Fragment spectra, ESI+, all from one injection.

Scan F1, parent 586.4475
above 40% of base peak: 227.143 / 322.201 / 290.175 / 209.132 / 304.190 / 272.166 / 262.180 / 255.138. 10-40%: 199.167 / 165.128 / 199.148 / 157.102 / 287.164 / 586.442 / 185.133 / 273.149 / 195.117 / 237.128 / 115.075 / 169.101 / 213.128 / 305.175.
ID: Best ion formula, uncertain: C36H60NO5+. (p = 0.64). Eluted at 12.0 min.
Assigned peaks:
  115.075 C6H11O2+
  157.102 C12H13+
  165.128 C11H17O+
  169.101 C13H13+
  185.133 C14H17+
  195.117 C15H15+
  199.148 C15H19+
  209.132 C16H17+
  213.128 C15H17O+
  227.143 C16H19O+
  237.128 C17H17O+
  255.138 C17H19O2+
  262.180 C16H24NO2+
  273.149 C17H21O3+
  287.164 C18H23O3+
  290.175 C17H24NO3+
  304.190 C18H26NO3+
  305.175 C18H25O4+
  322.201 C18H28NO4+
  586.442 C36H60NO5+ precursor

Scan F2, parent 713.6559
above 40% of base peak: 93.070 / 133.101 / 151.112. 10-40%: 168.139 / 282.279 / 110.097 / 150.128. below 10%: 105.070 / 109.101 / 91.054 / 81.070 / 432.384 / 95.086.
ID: Tentative formulas, best first: C46H85N2O3+, score 0.63. If right, neutral C46H84N2O3, [M+H]+. If C46H85N2O3+: main product ions: 432.384 C28H50NO2+, 282.279 C18H36NO+, 168.139 C10H18NO+, 151.112 C10H15O+, 150.128 C10H16N+, 133.101 C10H13+, 110.097 C7H12N+, 109.101 C8H13+, 105.070 C8H9+, 95.086 C7H11+, 93.070 C7H9+, 91.054 C7H7+, 81.070 C6H9+. Eluted at 12.1 min.

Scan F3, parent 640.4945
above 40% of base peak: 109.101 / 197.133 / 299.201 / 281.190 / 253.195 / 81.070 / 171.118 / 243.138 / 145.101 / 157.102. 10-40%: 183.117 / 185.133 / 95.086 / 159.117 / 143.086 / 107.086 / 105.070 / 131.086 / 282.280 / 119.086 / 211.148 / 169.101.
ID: The ion is C40H66NO5+. This scan alone may not settle the call. (p = 0.94). Eluted at 12.1 min.
Assigned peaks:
  81.070 C6H9+
  95.086 C7H11+
  105.070 C8H9+
  107.086 C8H11+
  109.101 C8H13+
  119.086 C9H11+
  143.086 C11H11+
  157.102 C12H13+
  159.117 C12H15+
  169.101 C13H13+
  171.118 C13H15+
  183.117 C14H15+
  185.133 C14H17+
  197.133 C15H17+
  211.148 C16H19+
  243.138 C16H19O2+
  253.195 C19H25+
  281.190 C20H25O+
  282.280 C18H36NO+
  299.201 C20H27O2+

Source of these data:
Source given for the study: environmental samples
MS platform: Q Exactive
Material: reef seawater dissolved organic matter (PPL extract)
Setting: coral reef, Moorea
Extract: solid-phase extraction (PPL)
Dataset: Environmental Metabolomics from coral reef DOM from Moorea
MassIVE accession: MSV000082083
